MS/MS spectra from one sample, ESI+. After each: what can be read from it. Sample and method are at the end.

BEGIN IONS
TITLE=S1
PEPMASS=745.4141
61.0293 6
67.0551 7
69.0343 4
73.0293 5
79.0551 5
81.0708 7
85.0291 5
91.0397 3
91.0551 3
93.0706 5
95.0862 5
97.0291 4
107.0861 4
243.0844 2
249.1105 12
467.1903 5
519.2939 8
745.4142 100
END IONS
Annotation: C39H62NaO12+; most likely C39H62O12 as [M+Na]+. No structure assigned. Energy setting: 27.5.
Fragment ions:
m/z 745.4142 C39H62NaO12+ (precursor)
m/z 519.2939 C27H44NaO8+
m/z 467.1903 C21H32NaO10+
m/z 249.1105 C12H18NaO4+
m/z 243.0844 C9H16NaO6+
m/z 107.0861 C8H11+
m/z 97.0291 C5H5O2+
m/z 95.0862 C7H11+
m/z 93.0706 C7H9+
m/z 91.0551 C7H7+
m/z 91.0397 C3H7O3+
m/z 85.0291 C4H5O2+
m/z 81.0708 C6H9+
m/z 79.0551 C6H7+
m/z 73.0293 C3H5O2+
m/z 69.0343 C4H5O+
m/z 67.0551 C5H7+
m/z 61.0293 C2H5O2+

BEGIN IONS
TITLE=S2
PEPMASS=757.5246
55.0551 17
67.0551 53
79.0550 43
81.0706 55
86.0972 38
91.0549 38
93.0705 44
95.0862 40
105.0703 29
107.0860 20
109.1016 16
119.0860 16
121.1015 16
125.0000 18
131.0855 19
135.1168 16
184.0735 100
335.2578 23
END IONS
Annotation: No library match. Formula: undetermined. Fragments with one fitting formula: 135.1168 C10H15+, 131.0855 C10H11+, 121.1015 C9H13+, 119.0860 C9H11+, 109.1016 C8H13+, 107.0860 C8H11+, 105.0703 C8H9+, 95.0862 C7H11+, 93.0705 C7H9+, 91.0549 C7H7+, 86.0972 C5H12N+, 81.0706 C6H9+, 79.0550 C6H7+. Often a marker: 91.0549 (benzyl or tropylium); isomers are possible. Energy setting: 27.5.

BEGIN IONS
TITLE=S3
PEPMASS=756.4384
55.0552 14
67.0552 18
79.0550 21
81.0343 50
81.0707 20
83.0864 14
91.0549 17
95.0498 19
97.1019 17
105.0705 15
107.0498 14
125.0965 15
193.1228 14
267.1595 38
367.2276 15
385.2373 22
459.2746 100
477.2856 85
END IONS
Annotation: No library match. Formula: undetermined. Fragments with one fitting formula: 125.0965 C8H13O+, 107.0498 C7H7O+, 105.0705 C8H9+, 97.1019 C7H13+, 95.0498 C6H7O+, 91.0549 C7H7+, 83.0864 C6H11+, 81.0707 C6H9+, 81.0343 C5H5O+, 79.0550 C6H7+. Often a marker: 91.0549 (benzyl or tropylium); isomers are possible. Energy setting: 27.5.

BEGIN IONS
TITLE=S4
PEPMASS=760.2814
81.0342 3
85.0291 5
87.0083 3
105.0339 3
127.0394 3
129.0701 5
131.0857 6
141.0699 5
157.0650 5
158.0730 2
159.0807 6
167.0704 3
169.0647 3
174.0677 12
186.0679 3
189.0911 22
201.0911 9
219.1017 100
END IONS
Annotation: Tentative composition C37H46NO16+. Energy setting: 27.5.
Fragment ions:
m/z 219.1017 C13H15O3+
m/z 201.0911 C13H13O2+
m/z 189.0911 C12H13O2+
m/z 174.0677 C11H10O2+•
m/z 159.0807 C11H11O+
m/z 157.0650 C11H9O+
m/z 141.0699 C11H9+
m/z 131.0857 C10H11+
m/z 129.0701 C10H9+
m/z 85.0291 C4H5O2+

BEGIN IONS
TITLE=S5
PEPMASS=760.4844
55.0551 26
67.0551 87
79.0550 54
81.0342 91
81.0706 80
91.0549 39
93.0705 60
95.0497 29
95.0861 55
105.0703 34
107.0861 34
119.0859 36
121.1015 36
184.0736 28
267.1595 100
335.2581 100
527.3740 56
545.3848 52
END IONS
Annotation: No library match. Formula: undetermined. Fragments with one fitting formula: 121.1015 C9H13+, 119.0859 C9H11+, 107.0861 C8H11+, 105.0703 C8H9+, 95.0861 C7H11+, 95.0497 C6H7O+, 93.0705 C7H9+, 91.0549 C7H7+, 81.0706 C6H9+, 81.0342 C5H5O+, 79.0550 C6H7+. Often a marker: 91.0549 (benzyl or tropylium); isomers are possible. Energy setting: 27.5.

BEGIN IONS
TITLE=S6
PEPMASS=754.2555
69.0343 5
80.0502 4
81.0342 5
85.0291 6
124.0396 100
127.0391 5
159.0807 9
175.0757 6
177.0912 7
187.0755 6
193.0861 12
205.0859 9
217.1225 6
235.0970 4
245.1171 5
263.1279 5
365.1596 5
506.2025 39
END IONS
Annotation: Tentative composition C34H44NO18+. Energy setting: 27.5.
Fragment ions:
m/z 506.2025 C25H32NO10+
m/z 365.1596 C19H25O7+
m/z 263.1279 C15H19O4+
m/z 245.1171 C15H17O3+
m/z 235.0970 C13H15O4+
m/z 217.1225 C14H17O2+
m/z 205.0859 C12H13O3+
m/z 193.0861 C11H13O3+
m/z 187.0755 C12H11O2+
m/z 177.0912 C11H13O2+
m/z 175.0757 C11H11O2+
m/z 159.0807 C11H11O+
m/z 127.0391 C6H7O3+
m/z 85.0291 C4H5O2+
m/z 81.0342 C5H5O+
m/z 69.0343 C4H5O+

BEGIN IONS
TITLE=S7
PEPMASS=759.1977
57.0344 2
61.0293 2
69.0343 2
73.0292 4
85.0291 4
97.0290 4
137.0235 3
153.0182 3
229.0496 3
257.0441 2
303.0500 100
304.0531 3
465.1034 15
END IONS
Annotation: Tentatively O=c1c(OC2OC(CO)C(O)C(O)C2OC2OCC(O)C(O)C2O)c(-c2ccc(O)c(O)c2)oc2cc(OC3OC(CO)C(O)C(O)C3O)cc(O)c12 or a related isomer (C32H38O21, [M+H]+). Likely class: Flavonoids. Energy setting: 27.5.
Fragment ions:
m/z 465.1034 C21H21O12+
m/z 303.0500 C15H11O7+
m/z 85.0291 C4H5O2+
m/z 73.0292 C3H5O2+
Structure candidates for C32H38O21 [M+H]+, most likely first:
O=c1c(OC2OC(CO)C(O)C(O)C2OC2OCC(O)C(OC3OC(CO)C(O)C(O)C3O)C2O)c(-c2ccc(O)c(O)c2)oc2cc(O)cc(O)c12: 7%
O=c1c(OC2OC(CO)C(O)C(O)C2OC2OCC(O)C(O)C2O)c(-c2ccc(O)c(O)c2)oc2cc(OC3OC(CO)C(O)C(O)C3O)cc(O)c12: 4%
not listed: 89%

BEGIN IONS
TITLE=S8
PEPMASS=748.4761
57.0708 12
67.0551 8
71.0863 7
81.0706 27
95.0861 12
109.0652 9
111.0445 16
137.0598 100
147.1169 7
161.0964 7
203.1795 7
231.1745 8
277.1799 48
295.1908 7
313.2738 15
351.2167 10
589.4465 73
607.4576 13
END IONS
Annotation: Tentative composition C38H71NO11P+. Energy setting: 27.5.
Fragment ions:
m/z 607.4576 C36H63O7+ loss of C2H8NO4P
m/z 589.4465 C36H61O6+ loss of C2H10NO5P
m/z 351.2167 C20H31O5+
m/z 313.2738 C19H37O3+
m/z 295.1908 C17H27O4+
m/z 277.1799 C17H25O3+
m/z 231.1745 C16H23O+
m/z 203.1795 C15H23+
m/z 161.0964 C11H13O+
m/z 147.1169 C11H15+
m/z 137.0598 C8H9O2+
m/z 111.0445 C6H7O2+
m/z 109.0652 C7H9O+
m/z 95.0861 C7H11+
m/z 81.0706 C6H9+
m/z 71.0863 C5H11+
m/z 67.0551 C5H7+
m/z 57.0708 C4H9+

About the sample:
Study organism: Euonymus alatus
Acquired on: Q Exactive
Data set: Reference metabolome of Euonymus alatus, several tissues, redundant spectra removed
